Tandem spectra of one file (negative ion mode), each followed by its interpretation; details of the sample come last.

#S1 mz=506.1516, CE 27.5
s (>20%): m/z 138.0198 [C6H4NO3-]
m (5-20%): m/z 59.0139 [C2H3O2-] 108.0218
w (<5%): m/z 139.0234
Assignment: Ion formula probably C20H28NO14-. Class: Benzene and substituted derivatives.

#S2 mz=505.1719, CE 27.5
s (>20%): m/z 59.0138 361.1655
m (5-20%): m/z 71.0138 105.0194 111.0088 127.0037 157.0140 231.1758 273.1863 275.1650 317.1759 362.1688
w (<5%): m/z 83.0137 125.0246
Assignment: Ion formula probably C25H29O11-.

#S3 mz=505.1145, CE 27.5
s (>20%): m/z 121.0297 [C7H5O2-]
m (5-20%): m/z 417.0975 505.1137 [precursor]
w (<5%): m/z 122.0330 181.0663 197.0607 225.0555 313.0718 [C17H13O6-]
Assignment: Ion formula probably C27H21O10-.

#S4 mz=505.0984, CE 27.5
s (>20%): m/z 255.0298 271.0248 300.0276 [C15H8O7-•] 301.0346 505.0990 [precursor]
m (5-20%): m/z 59.0138 [C2H3O2-] 151.0038 243.0299 [C13H7O5-] 272.0293
w (<5%): m/z 75.0088 [C2H3O3-] 121.0296 [C7H5O2-] 178.9984 429.0984 463.0878
Assignment: Tentatively Quercetin-3-O-glucosyl-6''-acetate, CC(=O)OCC1OC(Oc2c(-c3ccc(O)c(O)c3)oc3cc(O)cc(O)c3c2=O)C(O)C(O)C1O or a related isomer (C23H22O13, [M-H]-). Class: Flavonoids.
Chance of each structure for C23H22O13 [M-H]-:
  Quercetin-3-O-glucosyl-6''-acetate, CC(=O)OCC1OC(Oc2c(-c3ccc(O)c(O)c3)oc3cc(O)cc(O)c3c2=O)C(O)C(O)C1O 0.56
  CC(=O)OC1C(Oc2c(-c3ccc(O)c(O)c3)oc3cc(O)cc(O)c3c2=O)OC(CO)C(O)C1O 0.07
  other 0.37

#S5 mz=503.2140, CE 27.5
s (>20%): m/z 59.0138 [C2H3O2-] 88.9881 [C2HO4-] 413.2190 [C21H33O8- (loss of C2H2O4)]
m (5-20%): m/z 60.9932 [CHO3-] 61.9882 71.0139 [C3H3O2-] 75.0085 [C2H3O3-] 78.9590 85.0295 [C4H5O2-] 101.0242 [C4H5O3-] 113.0246 [C5H5O3-] 116.9286 251.2014 339.1821 [C18H27O6-]
Assignment: Ion formula probably C23H35O12-.

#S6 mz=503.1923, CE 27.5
s (>20%): m/z 119.0139 217.0142 429.1551 503.1926 [precursor]
m (5-20%): m/z 59.0138 [C2H3O2-] 147.0092 161.0246 [C9H5O3-] 175.0037 189.0192 258.0165 411.1448
w (<5%): m/z 133.0296 [C8H5O2-] 385.1657 430.1589
Assignment: Ion formula probably C26H31O10-.

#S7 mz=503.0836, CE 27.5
s (>20%): m/z 75.0088 [C2H3O3-] 161.0245 [C9H5O3-] 237.0405 [C11H9O6-]
m (5-20%): m/z 71.0139 [C3H3O2-] 78.9591 96.9603 96.9696 129.0195 [C5H5O4-] 133.0296 [C8H5O2-] 135.0453 [C8H7O2-] 145.0298 [C9H5O2-] 162.0280 210.0687
w (<5%): m/z 211.0764 [C14H11O2-]
Assignment: Ion formula probably C23H19O13-.

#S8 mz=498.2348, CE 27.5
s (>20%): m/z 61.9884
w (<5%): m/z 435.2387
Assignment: Ion formula probably C24H36NO10-.

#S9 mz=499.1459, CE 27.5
s (>20%): m/z 161.0610 [C10H9O2-] 205.0507 [C11H9O4-] 295.0824 [C14H15O7-]
m (5-20%): m/z 59.0138 [C2H3O2-] 93.0346 [C6H5O-] 119.0503 [C8H7O-] 133.0660 [C9H9O-] 160.0531 203.0716 [C12H11O3-] 223.0611 [C11H11O5-] 233.0824 [C13H13O4-] 251.0928 [C13H15O5-] 277.0721 [C14H13O6-] 337.0945 [C16H17O8-]
Assignment: Ion C22H27O13-, likely [M-H]- of C22H28O13; structure open.

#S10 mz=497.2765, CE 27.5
s (>20%): m/z 59.0139 [C2H3O2-] 71.0139 [C3H3O2-] 73.0295 [C3H5O2-] 101.0245 [C4H5O3-]
m (5-20%): m/z 83.0139 [C4H3O2-] 85.0297 [C4H5O2-] 89.0246 [C3H5O3-] 113.0246 [C5H5O3-] 161.0457 [C6H9O5-]
w (<5%): m/z 119.0352 131.0354 135.0821 143.0355
Assignment: Ion formula probably C26H41O9-.

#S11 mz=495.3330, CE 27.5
s (>20%): m/z 87.0088 [C3H3O3-] 407.3534 [C26H47O3- (loss of C2O4)] 451.3426
m (5-20%): m/z 59.0139 [C2H3O2-] 125.0606 [C7H9O2-] 365.3421 389.3421 408.3571 452.3455
w (<5%): m/z 97.0658 123.0816 125.0243 152.9956 363.3250
Assignment: Ion C28H47O7-, likely [M-H]- of C28H48O7; structure open.

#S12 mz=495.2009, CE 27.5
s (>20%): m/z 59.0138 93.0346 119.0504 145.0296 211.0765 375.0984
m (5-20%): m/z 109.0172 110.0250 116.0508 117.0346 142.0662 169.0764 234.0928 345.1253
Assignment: Low-mass fragments fit 117.0346 C8H5O-, 116.0508 C8H6N-, 110.0250 C5H4NO2-, 93.0346 C6H5O-, 59.0138 C2H3O2-. Commonly read as 93.0346 (phenolate), though other structures fit. Formula: undetermined. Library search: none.

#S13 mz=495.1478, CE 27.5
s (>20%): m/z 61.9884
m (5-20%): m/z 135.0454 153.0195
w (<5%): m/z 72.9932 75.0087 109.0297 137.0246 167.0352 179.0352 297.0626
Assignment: Low-mass fragments fit 153.0195 C7H5O4-. Formula candidates: C18H27N2O14-, score 0.41. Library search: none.

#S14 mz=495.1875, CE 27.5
s (>20%): m/z 59.0138 [C2H3O2-] 71.0139 [C3H3O2-] 135.0817 [C9H11O-] 277.1079 291.1240 [C16H19O5-]
m (5-20%): m/z 73.0295 [C3H5O2-] 85.0295 [C4H5O2-] 89.0245 [C3H5O3-] 101.0244 [C4H5O3-] 113.0247 [C5H5O3-] 259.0967 291.1939 292.1276 477.2867
Assignment: Ion C24H31O11-, likely [M-H]- of C24H32O11; structure open.

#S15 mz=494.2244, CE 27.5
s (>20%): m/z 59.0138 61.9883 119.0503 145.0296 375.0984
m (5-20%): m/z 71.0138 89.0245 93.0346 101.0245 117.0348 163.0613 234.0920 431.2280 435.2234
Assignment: Low-mass fragments fit 119.0503 C8H7O-, 101.0245 C4H5O3-, 93.0346 C6H5O-, 89.0245 C3H5O3-, 71.0138 C3H3O2-, 59.0138 C2H3O2-. Formula: undetermined. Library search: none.

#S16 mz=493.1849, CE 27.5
s (>20%): m/z 59.0138 [C2H3O2-] 73.0295 [C3H5O2-]
m (5-20%): m/z 61.9883 71.0139 [C3H3O2-] 75.0088 [C2H3O3-] 85.0296 [C4H5O2-] 89.0244 [C3H5O3-] 101.0244 [C4H5O3-] 113.0246 [C5H5O3-] 145.0295 [C9H5O2-] 161.0239 161.0457 [C6H9O5-] 197.1181 [C11H17O3-]
w (<5%): m/z 83.0140 [C4H3O2-]
Assignment: Ion formula probably C22H34ClO10-.

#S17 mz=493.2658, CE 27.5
s (>20%): m/z 59.0139 [C2H3O2-] 71.0139 [C3H3O2-] 89.0245 [C3H5O3-] 101.0246 [C4H5O3-] 433.2442
m (5-20%): m/z 73.0297 [C3H5O2-] 75.0088 [C2H3O3-] 85.0296 [C4H5O2-] 113.0246 [C5H5O3-] 119.0353 [C4H7O4-] 161.0461 [C6H9O5-] 179.0563 [C6H11O6-] 271.1916 [C15H27O4-] 434.2483
Assignment: Ion C23H41O11-, likely [M+CH3COO]- of C21H38O9; structure open.

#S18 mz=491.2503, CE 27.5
s (>20%): m/z 59.0138 [C2H3O2-] 71.0139 [C3H3O2-] 148.0532 [C9H8O2-•] 287.2228 [C16H31O4-] 431.2652 449.2764
m (5-20%): m/z 73.0295 [C3H5O2-] 75.0088 [C2H3O3-] 85.0296 [C4H5O2-] 88.9881 [C2HO4-] 99.0089 [C4H3O3-] 101.0245 [C4H5O3-] 113.0247 [C5H5O3-] 371.1505
Assignment: Ion formula probably C23H39O11-.

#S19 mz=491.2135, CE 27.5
s (>20%): m/z 59.0138 [C2H3O2-] 71.0139 [C3H3O2-] 148.0527 [C9H8O2-•] 287.2229 [C16H31O4-] 431.2650 447.2226 449.2754
m (5-20%): m/z 73.0295 [C3H5O2-] 75.0088 [C2H3O3-] 85.0295 [C4H5O2-] 99.0091 [C4H3O3-] 101.0245 [C4H5O3-] 113.0247 [C5H5O3-] 371.1492
Assignment: Ion formula probably C22H35O12-. The call may need more than this one scan.

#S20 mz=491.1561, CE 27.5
s (>20%): m/z 59.0138 [C2H3O2-] 75.0088 [C2H3O3-] 227.0352 [C13H7O4-] 283.1342 [C18H19O3-] 371.1499
m (5-20%): m/z 118.9988 [C3H3O5-] 172.0527 [C11H8O2-•] 199.0405 [C12H7O3-] 200.0474 228.0424 301.1450 [C18H21O4-] 309.1494 327.1608 [C20H23O4-] 353.1398 [C21H21O5-]
Assignment: Ion formula probably C24H27O11-.

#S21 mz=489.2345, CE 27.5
s (>20%): m/z 59.0138 [C2H3O2-]
m (5-20%): m/z 255.0300 284.0333 285.0402
w (<5%): m/z 71.0139 73.0296 101.0245 227.0354 387.2039
Assignment: Ion formula probably C23H37O11-.

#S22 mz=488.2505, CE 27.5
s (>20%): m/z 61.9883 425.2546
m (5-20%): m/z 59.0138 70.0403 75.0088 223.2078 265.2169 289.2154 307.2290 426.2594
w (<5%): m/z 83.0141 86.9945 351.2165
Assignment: Low-mass fragments fit 75.0088 C2H3O3-, 59.0138 C2H3O2-. Formula: undetermined. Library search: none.

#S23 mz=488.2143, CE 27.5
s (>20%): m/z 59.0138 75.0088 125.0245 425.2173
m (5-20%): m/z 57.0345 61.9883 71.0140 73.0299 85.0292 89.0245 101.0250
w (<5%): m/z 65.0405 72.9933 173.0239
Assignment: Low-mass fragments fit 125.0245 C6H5O3-, 101.0250 C4H5O3-, 89.0245 C3H5O3-, 75.0088 C2H3O3-, 73.0299 C3H5O2-, 71.0140 C3H3O2-, 59.0138 C2H3O2-, 57.0345 C3H5O-. Formula: undetermined. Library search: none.

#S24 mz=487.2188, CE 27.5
s (>20%): m/z 88.9881 [C2HO4-]
m (5-20%): m/z 59.0138 [C2H3O2-] 60.9931 [CHO3-] 75.0088 [C2H3O3-] 145.0294 [C9H5O2-] 397.2244 [C21H33O7- (loss of C2H2O4)]
w (<5%): m/z 61.9883 71.0140 237.1854 239.1194 261.1865 279.0299 279.1969
Assignment: Ion formula probably C23H35O11-.

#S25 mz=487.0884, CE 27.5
s (>20%): m/z 59.0138 [C2H3O2-] 75.0088 [C2H3O3-] 96.9602 145.0296 [C9H5O2-]
m (5-20%): m/z 71.0139 [C3H3O2-] 80.9651 89.0245 [C3H5O3-] 93.0348 [C6H5O-] 101.0246 [C4H5O3-] 119.0504 [C8H7O-] 137.0246 [C7H5O3-] 211.0767 [C14H11O2-] 221.0455 [C11H9O5-] 389.1811
Assignment: Ion formula probably C23H19O12-.

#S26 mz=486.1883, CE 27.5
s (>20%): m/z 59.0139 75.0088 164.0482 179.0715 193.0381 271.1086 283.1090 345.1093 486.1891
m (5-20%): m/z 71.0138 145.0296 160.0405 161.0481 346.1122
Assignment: Losses from the precursor: C8H13NO5 to 283.1090. Low-mass fragments fit 75.0088 C2H3O3-, 71.0138 C3H3O2-, 59.0139 C2H3O2-. Formula: undetermined. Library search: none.

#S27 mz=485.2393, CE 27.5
s (>20%): m/z 59.0139 [C2H3O2-] 71.0139 [C3H3O2-]
m (5-20%): m/z 73.0295 [C3H5O2-] 85.0295 [C4H5O2-] 89.0245 [C3H5O3-] 101.0244 [C4H5O3-] 113.0246 [C5H5O3-] 119.0349 [C4H7O4-] 161.0452 [C6H9O5-]
w (<5%): m/z 61.9882 83.0138 143.0349 179.0561 [C6H11O6-] 399.2388
Assignment: Ion formula probably C24H37O10-. Class: Prenol lipids.

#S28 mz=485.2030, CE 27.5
s (>20%): m/z 59.0138 [C2H3O2-] 71.0138 [C3H3O2-] 101.0245 [C4H5O3-] 441.2130 [C22H33O9- (loss of CO2)]
m (5-20%): m/z 73.0294 [C3H5O2-] 75.0088 [C2H3O3-] 83.0138 [C4H3O2-] 85.0296 [C4H5O2-] 89.0246 [C3H5O3-] 113.0247 [C5H5O3-] 119.0351 [C4H7O4-] 399.2027 [C20H31O8- (loss of C3H2O3)]
w (<5%): m/z 97.0661 255.0296
Assignment: Ion C23H33O11-, likely [M-H]- of C23H34O11; structure open.

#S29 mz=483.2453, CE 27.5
s (>20%): m/z 59.0138 [C2H3O2-] 61.9883 71.0138 [C3H3O2-] 73.0295 [C3H5O2-] 85.0297 [C4H5O2-] 101.0245 [C4H5O3-] 277.1657 [C13H25O6-] 423.2234
m (5-20%): m/z 75.0088 [C2H3O3-] 83.0139 [C4H3O2-] 113.0245 [C5H5O3-] 161.0455 [C6H9O5-] 217.1080 [C10H17O5-] 424.2274
Assignment: The ion is C21H39O12-.

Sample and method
Organism listed for the study: Nephrolepis auriculata
Mass spectrometer: Q Exactive
Project: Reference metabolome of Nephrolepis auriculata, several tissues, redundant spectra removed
